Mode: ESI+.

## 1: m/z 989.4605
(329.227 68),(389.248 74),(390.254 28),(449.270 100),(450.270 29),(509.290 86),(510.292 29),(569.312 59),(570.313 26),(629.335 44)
Unassigned. Eluted at 6.5 min.

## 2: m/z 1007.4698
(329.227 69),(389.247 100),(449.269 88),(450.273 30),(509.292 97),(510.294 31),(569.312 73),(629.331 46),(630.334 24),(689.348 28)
Unassigned. Eluted at 6.5 min.

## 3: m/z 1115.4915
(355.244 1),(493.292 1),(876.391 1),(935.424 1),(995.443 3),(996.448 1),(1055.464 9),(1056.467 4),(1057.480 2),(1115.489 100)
Losses from the precursor: C2H4O2 to 1055.464, C6H12O6 to 935.424. Eluted at 6.6 min.

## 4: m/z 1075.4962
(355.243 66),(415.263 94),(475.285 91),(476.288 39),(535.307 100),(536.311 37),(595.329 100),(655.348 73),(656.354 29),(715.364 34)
Not annotated. Eluted at 6.6 min.

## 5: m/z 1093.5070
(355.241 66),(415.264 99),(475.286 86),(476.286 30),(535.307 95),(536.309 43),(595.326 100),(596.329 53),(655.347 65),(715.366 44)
Unknown. Eluted at 6.7 min.

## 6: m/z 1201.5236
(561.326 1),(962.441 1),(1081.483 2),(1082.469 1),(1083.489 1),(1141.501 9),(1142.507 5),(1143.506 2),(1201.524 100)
Best ion formula, uncertain: C55H86NaO27+. Class: Steroids and steroid derivatives. Eluted at 6.8 min.
Fragment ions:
- 1141.501: C53H82NaO25+ (C2H4O2 lost)
- 1201.524: C55H86NaO27+ precursor

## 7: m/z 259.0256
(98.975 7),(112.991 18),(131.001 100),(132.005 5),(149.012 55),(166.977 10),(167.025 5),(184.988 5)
Reads as metal adduct ion. Eluted at 7.0 min.

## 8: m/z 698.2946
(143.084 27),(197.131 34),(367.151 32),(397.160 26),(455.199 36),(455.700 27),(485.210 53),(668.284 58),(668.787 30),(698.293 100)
Losses from the precursor: CH2O to 668.284. Eluted at 7.0 min.

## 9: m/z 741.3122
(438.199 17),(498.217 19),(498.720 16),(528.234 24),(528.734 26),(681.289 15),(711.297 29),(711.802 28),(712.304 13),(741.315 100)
Losses from the precursor: CH2O to 711.297, C2H4O2 to 681.289. Eluted at 7.1 min.

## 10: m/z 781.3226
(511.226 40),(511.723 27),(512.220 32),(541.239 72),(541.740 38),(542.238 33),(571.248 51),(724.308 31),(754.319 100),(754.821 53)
No annotation. Eluted at 7.1 min.

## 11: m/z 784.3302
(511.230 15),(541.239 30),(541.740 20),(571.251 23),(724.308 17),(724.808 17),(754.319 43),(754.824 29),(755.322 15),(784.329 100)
Losses from the precursor: CH2O to 754.319, C2H4O2 to 724.308. Eluted at 7.2 min.

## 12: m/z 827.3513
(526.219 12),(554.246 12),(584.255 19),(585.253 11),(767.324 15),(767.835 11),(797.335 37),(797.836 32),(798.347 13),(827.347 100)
No confident match or formula. Eluted at 7.2 min.

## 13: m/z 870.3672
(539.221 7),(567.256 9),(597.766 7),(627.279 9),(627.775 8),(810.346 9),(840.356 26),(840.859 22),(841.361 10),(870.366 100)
Losses from the precursor: CH2O to 840.356, C2H4O2 to 810.346. Eluted at 7.3 min.

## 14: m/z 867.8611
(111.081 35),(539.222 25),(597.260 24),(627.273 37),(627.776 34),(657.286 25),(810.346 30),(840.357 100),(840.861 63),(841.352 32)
Low-mass fragments fit 111.081 C7H11O+. Eluted at 7.3 min.

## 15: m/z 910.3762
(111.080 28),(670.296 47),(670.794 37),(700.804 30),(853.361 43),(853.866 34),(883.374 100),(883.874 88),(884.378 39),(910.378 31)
No confident match or formula. Eluted at 7.4 min.

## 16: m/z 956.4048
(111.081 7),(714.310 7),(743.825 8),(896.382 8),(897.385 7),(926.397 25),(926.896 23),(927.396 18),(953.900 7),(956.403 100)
Losses from the precursor: C2H4O2 to 896.382. Low-mass fragments fit 111.081 C7H11O+. Eluted at 7.5 min.

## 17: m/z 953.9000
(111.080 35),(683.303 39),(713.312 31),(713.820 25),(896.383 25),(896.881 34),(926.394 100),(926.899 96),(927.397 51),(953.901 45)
Unknown. Eluted at 7.5 min.

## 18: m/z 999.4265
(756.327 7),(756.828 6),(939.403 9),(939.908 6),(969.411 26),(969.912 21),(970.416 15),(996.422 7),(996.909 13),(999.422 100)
Losses from the precursor: CH2O to 969.411, C2H4O2 to 939.403. Eluted at 7.5 min.

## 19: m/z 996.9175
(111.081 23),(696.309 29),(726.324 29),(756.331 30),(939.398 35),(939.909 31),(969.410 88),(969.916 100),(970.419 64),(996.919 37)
Low-mass fragments fit 111.081 C7H11O+. Eluted at 7.5 min.

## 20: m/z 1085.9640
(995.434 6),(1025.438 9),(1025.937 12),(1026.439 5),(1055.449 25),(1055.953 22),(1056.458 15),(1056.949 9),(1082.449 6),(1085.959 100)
Losses from the precursor: CH2O to 1055.953, C2H4O2 to 1025.937. Eluted at 7.6 min.

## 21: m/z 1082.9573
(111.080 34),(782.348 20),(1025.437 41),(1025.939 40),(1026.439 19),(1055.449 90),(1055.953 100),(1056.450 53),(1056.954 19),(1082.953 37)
Unassigned. Eluted at 7.7 min.

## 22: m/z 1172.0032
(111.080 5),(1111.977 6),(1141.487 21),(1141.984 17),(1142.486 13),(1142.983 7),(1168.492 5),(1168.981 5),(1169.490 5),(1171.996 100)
Losses from the precursor: C2H4O2 to 1111.977. Eluted at 7.8 min.

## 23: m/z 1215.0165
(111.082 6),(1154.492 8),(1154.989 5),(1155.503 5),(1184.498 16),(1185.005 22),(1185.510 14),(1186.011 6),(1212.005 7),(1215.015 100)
Losses from the precursor: CH2O to 1185.005, C2H4O2 to 1154.989. Eluted at 7.8 min.

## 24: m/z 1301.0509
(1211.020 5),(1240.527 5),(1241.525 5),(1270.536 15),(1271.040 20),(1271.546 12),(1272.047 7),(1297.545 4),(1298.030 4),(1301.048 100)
Losses from the precursor: CH2O to 1271.040. Eluted at 7.9 min.

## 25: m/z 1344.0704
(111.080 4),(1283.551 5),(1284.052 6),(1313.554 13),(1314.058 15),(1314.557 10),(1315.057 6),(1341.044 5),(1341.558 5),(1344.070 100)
Losses from the precursor: CH2O to 1314.058, C2H4O2 to 1284.052. Eluted at 8.0 min.

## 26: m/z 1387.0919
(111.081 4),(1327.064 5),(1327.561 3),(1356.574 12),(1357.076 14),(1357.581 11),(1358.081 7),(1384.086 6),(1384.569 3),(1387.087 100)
Losses from the precursor: CH2O to 1357.076, C2H4O2 to 1327.064. Low-mass fragments fit 111.081 C7H11O+. Eluted at 8.0 min.

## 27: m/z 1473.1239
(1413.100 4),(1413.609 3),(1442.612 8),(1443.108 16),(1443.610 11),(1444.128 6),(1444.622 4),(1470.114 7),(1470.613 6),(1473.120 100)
Losses from the precursor: CH2O to 1443.108, C2H4O2 to 1413.100. Eluted at 8.1 min.

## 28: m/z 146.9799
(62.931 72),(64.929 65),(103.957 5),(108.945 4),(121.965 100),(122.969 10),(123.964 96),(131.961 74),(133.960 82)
Reads as inorganic or metal-containing ion. Eluted at 8.9 min.

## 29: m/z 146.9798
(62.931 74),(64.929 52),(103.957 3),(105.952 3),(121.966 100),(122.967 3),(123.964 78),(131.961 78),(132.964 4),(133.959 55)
Reads as inorganic or metal-containing ion. Eluted at 9.4 min.

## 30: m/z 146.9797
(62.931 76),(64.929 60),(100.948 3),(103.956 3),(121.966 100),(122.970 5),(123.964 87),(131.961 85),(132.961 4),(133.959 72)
Reads as inorganic or metal-containing ion. Eluted at 9.9 min.

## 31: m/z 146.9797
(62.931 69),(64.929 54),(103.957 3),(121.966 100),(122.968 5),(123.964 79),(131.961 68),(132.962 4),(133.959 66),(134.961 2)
Reads as inorganic or metal-containing ion. Eluted at 10.4 min.

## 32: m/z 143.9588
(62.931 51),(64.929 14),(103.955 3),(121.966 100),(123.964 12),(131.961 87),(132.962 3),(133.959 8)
Reads as inorganic or metal-containing ion. Eluted at 10.6 min.

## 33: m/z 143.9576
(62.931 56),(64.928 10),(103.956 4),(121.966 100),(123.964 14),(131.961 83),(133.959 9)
Reads as inorganic or metal-containing ion. Eluted at 10.8 min.

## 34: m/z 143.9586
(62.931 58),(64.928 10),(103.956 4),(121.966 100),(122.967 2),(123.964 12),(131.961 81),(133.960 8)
Reads as inorganic or metal-containing ion. Eluted at 10.8 min.

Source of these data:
Source given for the study: food metagenome
Mass spectrometer: maXis
Extract: ethanol-water
Material: food
Method: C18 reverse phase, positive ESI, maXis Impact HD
Title: GFOP - Food - Plate1-26;28
Repository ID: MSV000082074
